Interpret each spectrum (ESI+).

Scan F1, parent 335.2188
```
81.0700 248
93.0699 280 C7H9+
95.0494 212
95.0855 254
99.0442 219
107.0856 277 C8H11+
109.0647 248
121.0647 224
121.1012 225
123.0805 298 C8H11O+
125.0961 600 C8H13O+
149.0598 228
235.0943 581 C11H16NaO4+
277.1772 6827 C15H26NaO3+ (loss of C3H6O)
278.1797 476
317.1734 303
317.2106 540
335.2200 10000 C18H32NaO4+ precursor
```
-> C18H32NaO4+; most likely C18H32O4 as [M+Na]+. No structure assigned. This scan alone may not settle the call. Confidence 0.89. Observed at 245 s.

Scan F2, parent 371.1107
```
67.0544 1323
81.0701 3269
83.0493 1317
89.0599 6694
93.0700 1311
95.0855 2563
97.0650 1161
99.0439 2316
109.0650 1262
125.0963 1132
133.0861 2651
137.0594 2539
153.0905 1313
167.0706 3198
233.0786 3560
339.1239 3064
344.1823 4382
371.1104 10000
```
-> Fragments with one fitting formula: 167.0706 C9H11O3+, 133.0861 C6H13O3+, 125.0963 C8H13O+, 109.0650 C7H9O+, 99.0439 C5H7O2+, 97.0650 C6H9O+, 95.0855 C7H11+, 93.0700 C7H9+, 89.0599 C4H9O2+, 83.0493 C5H7O+, 81.0701 C6H9+, 67.0544 C5H7+. Possible markers: 133.0861 (polyethylene glycol unit), 89.0599 (polyethylene glycol unit). No confident formula. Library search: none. Observed at 243 s.

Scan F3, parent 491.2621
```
71.0493 632 C4H7O+
73.0287 1567 C3H5O2+
81.0701 633 C6H9+
83.0495 589 C5H7O+
87.0442 629 C4H7O2+
89.0599 4070 C4H9O2+
95.0494 704 C6H7O+
97.0651 1082 C6H9O+
99.0441 634 C5H7O2+
107.0857 1359 C8H11+
109.0651 710 C7H9O+
123.0805 1335 C8H11O+
125.0961 1460 C8H13O+
127.1117 739 C8H15O+
133.0859 1388 C6H13O3+
149.0967 633 C10H13O+
165.0912 620 C10H13O2+
491.2599 10000 C25H40NaO8+ precursor
```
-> Best ion formula, uncertain: C25H40NaO8+. This scan alone may not settle the call. Confidence 0.64. Observed at 244 s.

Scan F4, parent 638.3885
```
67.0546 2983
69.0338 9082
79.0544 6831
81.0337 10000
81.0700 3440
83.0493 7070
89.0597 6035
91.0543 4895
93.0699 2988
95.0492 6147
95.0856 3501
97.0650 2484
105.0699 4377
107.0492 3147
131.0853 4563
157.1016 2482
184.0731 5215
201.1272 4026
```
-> Tentative formulas, best first: C34H56NO10+ (score 0.61, explains 100%). The first would be C34H52O10 as [M+NH4]+. If C34H56NO10+: assigned ions: 201.1272 C14H17O+, 157.1016 C12H13+, 131.0853 C10H11+, 107.0492 C7H7O+, 105.0699 C8H9+, 97.0650 C6H9O+, 95.0856 C7H11+, 95.0492 C6H7O+, 93.0699 C7H9+, 91.0543 C7H7+, 83.0493 C5H7O+, 81.0700 C6H9+, 81.0337 C5H5O+, 79.0544 C6H7+, 69.0338 C4H5O+, 67.0546 C5H7+. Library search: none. Observed at 246 s.

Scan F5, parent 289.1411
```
81.0701 554 C6H9+
93.0700 536 C7H9+
95.0493 586 C6H7O+
95.0857 706 C7H11+
99.0441 503 C5H7O2+
107.0857 510 C8H11+
109.0648 603 C7H9O+
109.1012 566 C8H13+
119.0856 595 C9H11+
121.0648 530 C8H9O+
133.1009 671 C10H13+
135.0804 762 C9H11O+
145.1012 675 C11H13+
149.0960 524 C10H13O+
159.1170 483 C12H15+
161.0961 711 C11H13O+
271.1698 1000
289.1411 10000 C15H22NaO4+ precursor
```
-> C15H22NaO4+; most likely C15H22O4 as [M+Na]+. No structure assigned. Confidence 0.96. Observed at 239 s.

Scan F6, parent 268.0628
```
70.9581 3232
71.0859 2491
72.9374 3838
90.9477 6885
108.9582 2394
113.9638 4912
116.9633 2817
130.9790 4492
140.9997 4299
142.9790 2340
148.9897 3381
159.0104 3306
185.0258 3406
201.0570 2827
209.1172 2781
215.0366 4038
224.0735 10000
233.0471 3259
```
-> Probably not a sample metabolite as such: iron adduct ion, FeC11H18NO3+. Confidence 0.88. Observed at 238 s.

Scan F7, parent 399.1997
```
55.0547 2478 C4H7+
67.0545 2622 C5H7+
79.0545 3230 C6H7+
81.0701 5952 C6H9+
83.0858 6094 C6H11+
95.0493 2629 C6H7O+
95.0855 4380 C7H11+
105.0699 2451 C8H9+
109.0649 2651 C7H9O+
111.0804 4019 C7H11O+
123.0805 10000 C8H11O+
125.0962 3623 C8H13O+
133.1009 2312 C10H13+
137.0600 2644 C8H9O2+
141.0909 2939 C8H13O2+
175.0967 3860 C8H15O4+
187.0968 2476 C9H15O4+
213.1122 2971 C11H17O4+
```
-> Best ion formula, uncertain: C20H31O8+. Confidence 0.78. Observed at 245 s.

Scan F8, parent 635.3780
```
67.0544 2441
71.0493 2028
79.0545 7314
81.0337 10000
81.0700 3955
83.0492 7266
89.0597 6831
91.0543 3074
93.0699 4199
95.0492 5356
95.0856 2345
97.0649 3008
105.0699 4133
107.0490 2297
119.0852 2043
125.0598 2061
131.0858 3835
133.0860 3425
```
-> Tentative formulas, best first: C35H55O10+ (score 0.75, explains 100%). If C35H55O10+: fragment formulas: 131.0858 C10H11+, 125.0598 C7H9O2+, 119.0852 C9H11+, 107.0490 C7H7O+, 105.0699 C8H9+, 97.0649 C6H9O+, 95.0856 C7H11+, 95.0492 C6H7O+, 93.0699 C7H9+, 91.0543 C7H7+, 83.0492 C5H7O+, 81.0700 C6H9+, 81.0337 C5H5O+, 79.0545 C6H7+, 71.0493 C4H7O+, 67.0544 C5H7+. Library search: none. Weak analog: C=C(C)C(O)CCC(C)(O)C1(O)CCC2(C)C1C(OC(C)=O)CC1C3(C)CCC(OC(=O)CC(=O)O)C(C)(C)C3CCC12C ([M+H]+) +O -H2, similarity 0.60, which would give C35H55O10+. Observed at 241 s.

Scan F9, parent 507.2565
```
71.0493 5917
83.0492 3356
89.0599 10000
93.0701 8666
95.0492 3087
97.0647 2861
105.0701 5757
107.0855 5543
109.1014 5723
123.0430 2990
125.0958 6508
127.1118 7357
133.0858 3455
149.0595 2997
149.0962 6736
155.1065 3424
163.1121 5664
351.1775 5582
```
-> Fragments with one fitting formula: 163.1121 C11H15O+, 155.1065 C9H15O2+, 149.0962 C10H13O+, 133.0858 C6H13O3+, 127.1118 C8H15O+, 125.0958 C8H13O+, 109.1014 C8H13+, 107.0855 C8H11+, 105.0701 C8H9+, 97.0647 C6H9O+, 95.0492 C6H7O+, 93.0701 C7H9+, 89.0599 C4H9O2+, 83.0492 C5H7O+, 71.0493 C4H7O+. Possible markers: 133.0858 (polyethylene glycol unit), 89.0599 (polyethylene glycol unit). Tentative formulas, best first: C25H40NaO9+ (score 0.19, explains 96%). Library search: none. Observed at 244 s.

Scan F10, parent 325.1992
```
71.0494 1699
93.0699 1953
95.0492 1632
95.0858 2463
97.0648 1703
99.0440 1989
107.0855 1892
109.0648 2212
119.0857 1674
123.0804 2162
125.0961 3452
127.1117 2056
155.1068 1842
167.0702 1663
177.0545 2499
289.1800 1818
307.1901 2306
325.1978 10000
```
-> Losses from the precursor: H2O to 307.1901. Fragments with one fitting formula: 155.1068 C9H15O2+, 127.1117 C8H15O+, 125.0961 C8H13O+, 123.0804 C8H11O+, 119.0857 C9H11+, 109.0648 C7H9O+, 107.0855 C8H11+, 99.0440 C5H7O2+, 97.0648 C6H9O+, 95.0858 C7H11+, 95.0492 C6H7O+, 93.0699 C7H9+, 71.0494 C4H7O+. No confident formula. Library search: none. Observed at 239 s.

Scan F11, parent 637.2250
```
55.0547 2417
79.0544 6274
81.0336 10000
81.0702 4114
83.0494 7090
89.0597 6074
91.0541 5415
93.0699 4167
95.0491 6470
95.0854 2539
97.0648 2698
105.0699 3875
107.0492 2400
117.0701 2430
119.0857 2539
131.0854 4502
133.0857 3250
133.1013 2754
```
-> Fragments with one fitting formula: 133.1013 C10H13+, 133.0857 C6H13O3+, 131.0854 C10H11+, 119.0857 C9H11+, 117.0701 C9H9+, 107.0492 C7H7O+, 105.0699 C8H9+, 97.0648 C6H9O+, 95.0854 C7H11+, 95.0491 C6H7O+, 93.0699 C7H9+, 91.0541 C7H7+, 89.0597 C4H9O2+, 83.0494 C5H7O+, 81.0702 C6H9+, 81.0336 C5H5O+, 79.0544 C6H7+, 55.0547 C4H7+. Possible markers: 133.0857 (polyethylene glycol unit), 91.0541 (benzyl or tropylium), 89.0597 (polyethylene glycol unit). Tentative formulas, best first: C27H42O15P+ (score 0.46, explains 100%); C32H38NaO12+ (score 0.16, explains 100%); C34H37O12+ (score 0.10, explains 100%). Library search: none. Observed at 242 s.

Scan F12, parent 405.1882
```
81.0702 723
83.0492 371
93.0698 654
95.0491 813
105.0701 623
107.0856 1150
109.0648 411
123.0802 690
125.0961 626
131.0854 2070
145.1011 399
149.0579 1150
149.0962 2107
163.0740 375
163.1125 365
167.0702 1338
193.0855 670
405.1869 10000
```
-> Fragments with one fitting formula: 163.1125 C11H15O+, 149.0962 C10H13O+, 145.1011 C11H13+, 131.0854 C10H11+, 125.0961 C8H13O+, 109.0648 C7H9O+, 107.0856 C8H11+, 105.0701 C8H9+, 95.0491 C6H7O+, 93.0698 C7H9+, 83.0492 C5H7O+, 81.0702 C6H9+. No confident formula. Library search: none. Observed at 247 s.

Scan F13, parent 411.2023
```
71.0494 3695 C4H7O+
79.0544 3638 C6H7+
81.0699 7594 C6H9+
93.0698 5924 C7H9+
95.0856 4931 C7H11+
99.0442 5267 C5H7O2+
105.0699 4703 C8H9+
107.0855 4115 C8H11+
109.0652 3797 C7H9O+
121.0649 3644 C8H9O+
121.1014 4469 C9H13+
123.0804 6509 C8H11O+
125.0960 10000 C8H13O+
139.0755 8860 C8H11O2+
149.0964 3536 C10H13O+
163.1115 3587 C11H15O+
167.0705 4970 C9H11O3+
351.1413 3755
```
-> Best ion formula, uncertain: C21H31O8+. Confidence 0.81. Observed at 243 s.

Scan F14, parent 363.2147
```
71.0494 186 C4H7O+
81.0701 176 C6H9+
93.0701 259 C7H9+
97.0648 181 C6H9O+
99.0441 180 C5H7O2+
105.0698 233 C8H9+
107.0856 198 C8H11+
109.0649 221 C7H9O+
109.1011 179 C8H13+
119.0858 243 C9H11+
123.0803 170 C8H11O+
125.0961 256 C8H13O+
127.1118 255 C8H15O+
135.0806 186 C9H11O+
149.0962 206 C10H13O+
167.0704 238 C9H11O3+
279.1566 457
363.2154 10000 C21H31O5+ precursor
```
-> Best ion formula, uncertain: C21H31O5+. Confidence 0.74. Observed at 240 s.

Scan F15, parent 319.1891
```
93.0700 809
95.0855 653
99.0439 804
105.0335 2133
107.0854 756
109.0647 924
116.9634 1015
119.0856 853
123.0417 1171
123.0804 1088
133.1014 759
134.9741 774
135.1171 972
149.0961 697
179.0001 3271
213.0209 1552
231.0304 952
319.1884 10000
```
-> Fragments with one fitting formula: 149.0961 C10H13O+, 135.1171 C10H15+, 133.1014 C10H13+, 123.0804 C8H11O+, 119.0856 C9H11+, 109.0647 C7H9O+, 107.0854 C8H11+, 99.0439 C5H7O2+, 95.0855 C7H11+, 93.0700 C7H9+. No confident formula. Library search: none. Observed at 245 s.

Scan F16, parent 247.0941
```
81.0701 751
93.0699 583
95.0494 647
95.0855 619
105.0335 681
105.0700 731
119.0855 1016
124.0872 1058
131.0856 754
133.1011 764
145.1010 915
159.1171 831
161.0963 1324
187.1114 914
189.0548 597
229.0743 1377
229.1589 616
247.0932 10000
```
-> Fragments with one fitting formula: 145.1010 C11H13+, 133.1011 C10H13+, 131.0856 C10H11+, 124.0872 C6H10N3+, 119.0855 C9H11+, 105.0700 C8H9+, 95.0855 C7H11+, 95.0494 C6H7O+, 93.0699 C7H9+, 81.0701 C6H9+. No confident formula. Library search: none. Observed at 237 s.

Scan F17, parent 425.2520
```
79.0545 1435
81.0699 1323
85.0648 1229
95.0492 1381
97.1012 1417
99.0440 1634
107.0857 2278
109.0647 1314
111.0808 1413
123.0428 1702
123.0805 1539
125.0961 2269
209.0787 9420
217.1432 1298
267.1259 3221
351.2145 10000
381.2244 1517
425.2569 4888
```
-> Fragments with one fitting formula: 125.0961 C8H13O+, 123.0805 C8H11O+, 111.0808 C7H11O+, 109.0647 C7H9O+, 107.0857 C8H11+, 99.0440 C5H7O2+, 97.1012 C7H13+, 95.0492 C6H7O+, 85.0648 C5H9O+, 81.0699 C6H9+, 79.0545 C6H7+. No confident formula. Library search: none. Observed at 244 s.

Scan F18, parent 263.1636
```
71.0494 2286 C4H7O+
93.0700 828 C7H9+
95.0857 856 C7H11+
99.0440 1119 C5H7O2+
105.0697 866 C8H9+
107.0857 1376 C8H11+
109.1012 872 C8H13+
127.1119 5269 C8H15O+
133.1012 942 C10H13+
135.0804 828 C9H11O+
139.0367 10000
147.1170 895 C11H15+
155.1068 2893 C9H15O2+
159.0806 1199 C11H11O+
175.1120 963 C12H15O+ (loss of C4H8O2)
177.0914 1741 C11H13O2+ (loss of C5H10O)
245.1534 1771 C16H21O2+ (loss of H2O)
263.1638 3091 C16H23O3+ precursor
```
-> Ion formula C16H23O3+; adduct and structure open. Confidence 1.00. Observed at 239 s.

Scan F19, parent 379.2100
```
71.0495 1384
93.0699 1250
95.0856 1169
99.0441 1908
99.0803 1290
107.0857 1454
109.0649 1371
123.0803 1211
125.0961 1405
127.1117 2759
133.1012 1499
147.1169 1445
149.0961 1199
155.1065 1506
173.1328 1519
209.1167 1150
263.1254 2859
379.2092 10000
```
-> Fragments with one fitting formula: 173.1328 C13H17+, 155.1065 C9H15O2+, 149.0961 C10H13O+, 147.1169 C11H15+, 133.1012 C10H13+, 127.1117 C8H15O+, 125.0961 C8H13O+, 123.0803 C8H11O+, 109.0649 C7H9O+, 107.0857 C8H11+, 99.0803 C6H11O+, 99.0441 C5H7O2+, 95.0856 C7H11+, 93.0699 C7H9+, 71.0495 C4H7O+. No confident formula. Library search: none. Observed at 245 s.

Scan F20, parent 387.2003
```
55.0547 2206 C4H7+
69.0702 2898 C5H9+
83.0857 10000 C6H11+
97.0649 1305 C6H9O+
97.1011 2013 C7H13+
98.0963 1199
111.0805 5474 C7H11O+
125.0961 2455 C8H13O+
129.0908 1198 C7H13O2+
137.0602 1268 C8H9O2+
140.1066 1498
143.0703 3816 C7H11O3+
157.0864 1982 C8H13O3+
167.0704 1697 C9H11O3+
175.0967 5757 C8H15O4+
189.1121 1403 C9H17O4+
213.1120 1818 C11H17O4+
387.2024 2430 C19H31O8+ precursor
```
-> Best ion formula, uncertain: C19H31O8+. Confidence 0.88. Observed at 246 s.

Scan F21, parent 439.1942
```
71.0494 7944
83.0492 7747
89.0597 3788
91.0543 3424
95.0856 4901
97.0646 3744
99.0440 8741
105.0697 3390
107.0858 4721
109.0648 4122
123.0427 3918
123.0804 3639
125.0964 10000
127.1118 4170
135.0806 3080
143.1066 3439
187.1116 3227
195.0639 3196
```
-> Fragments with one fitting formula: 143.1066 C8H15O2+, 135.0806 C9H11O+, 127.1118 C8H15O+, 125.0964 C8H13O+, 123.0804 C8H11O+, 109.0648 C7H9O+, 107.0858 C8H11+, 105.0697 C8H9+, 99.0440 C5H7O2+, 97.0646 C6H9O+, 95.0856 C7H11+, 91.0543 C7H7+, 89.0597 C4H9O2+, 83.0492 C5H7O+, 71.0494 C4H7O+. Possible markers: 91.0543 (benzyl or tropylium), 89.0597 (polyethylene glycol unit). No confident formula. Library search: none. Observed at 244 s.

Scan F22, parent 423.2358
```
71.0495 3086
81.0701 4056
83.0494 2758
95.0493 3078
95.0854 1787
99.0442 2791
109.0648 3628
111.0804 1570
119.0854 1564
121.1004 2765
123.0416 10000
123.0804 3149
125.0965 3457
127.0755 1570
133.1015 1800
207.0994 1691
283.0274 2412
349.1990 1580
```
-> Fragments with one fitting formula: 133.1015 C10H13+, 127.0755 C7H11O2+, 125.0965 C8H13O+, 123.0804 C8H11O+, 119.0854 C9H11+, 111.0804 C7H11O+, 109.0648 C7H9O+, 99.0442 C5H7O2+, 95.0854 C7H11+, 95.0493 C6H7O+, 83.0494 C5H7O+, 81.0701 C6H9+, 71.0495 C4H7O+. Tentative formulas, best first: C21H36NaO7+ (score 0.08, explains 86%). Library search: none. Observed at 244 s.

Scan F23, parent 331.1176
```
93.0699 729 C7H9+
95.0492 1013 C6H7O+
109.0650 952 C7H9O+
111.0805 684 C7H11O+
119.0853 717 C9H11+
137.0598 920 C8H9O2+
145.1013 729 C11H13+
151.0756 1205 C9H11O2+
161.0957 807 C11H13O+
183.0805 725 C13H11O+
210.0667 701 C14H10O2+•
211.0756 1296 C14H11O2+
225.0906 649 C15H13O2+
243.1015 682 C15H15O3+ (loss of C3H4O3)
271.0974 1061 C16H15O4+ (loss of C2H4O2)
315.0860 1841 C17H15O6+ (loss of CH4)
316.0907 1083
331.1172 10000 C18H19O6+ precursor
```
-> Best ion formula, uncertain: C18H19O6+. Confidence 0.79. Observed at 237 s.

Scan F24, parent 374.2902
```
71.0494 5298 C4H7O+
93.0699 4995 C7H9+
95.0857 4890 C7H11+
99.0441 5381 C5H7O2+
107.0859 8105 C8H11+
109.0648 5347 C7H9O+
109.1013 4661 C8H13+
123.0804 5791 C8H11O+
125.0962 6416 C8H13O+
127.1116 5859 C8H15O+
135.0806 5991 C9H11O+
149.0962 6699 C10H13O+
155.1066 4602 C9H15O2+
167.0704 5566 C9H11O3+
193.1589 7041 C13H21O+
211.1690 10000 C13H23O2+
293.2113 6299 C18H29O3+ (loss of C2H11NO2)
311.2214 9766 C18H31O4+ (loss of C2H9NO)
```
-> Best ion formula, uncertain: C20H40NO5+. This spectrum alone may not be enough to confirm it. Confidence 0.51. Observed at 238 s.

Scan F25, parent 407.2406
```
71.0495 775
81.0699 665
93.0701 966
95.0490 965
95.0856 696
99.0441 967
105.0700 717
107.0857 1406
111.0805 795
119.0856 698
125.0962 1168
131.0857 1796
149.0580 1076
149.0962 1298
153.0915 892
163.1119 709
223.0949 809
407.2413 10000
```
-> Fragments with one fitting formula: 163.1119 C11H15O+, 153.0915 C9H13O2+, 149.0962 C10H13O+, 131.0857 C10H11+, 125.0962 C8H13O+, 119.0856 C9H11+, 111.0805 C7H11O+, 107.0857 C8H11+, 105.0700 C8H9+, 99.0441 C5H7O2+, 95.0856 C7H11+, 95.0490 C6H7O+, 93.0701 C7H9+, 81.0699 C6H9+, 71.0495 C4H7O+. No confident formula. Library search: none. Observed at 245 s.

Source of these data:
MS platform: Q Exactive
Sample metadata: method: C18 RP-UHPLC Q Exactive positive; run type: blank
Title: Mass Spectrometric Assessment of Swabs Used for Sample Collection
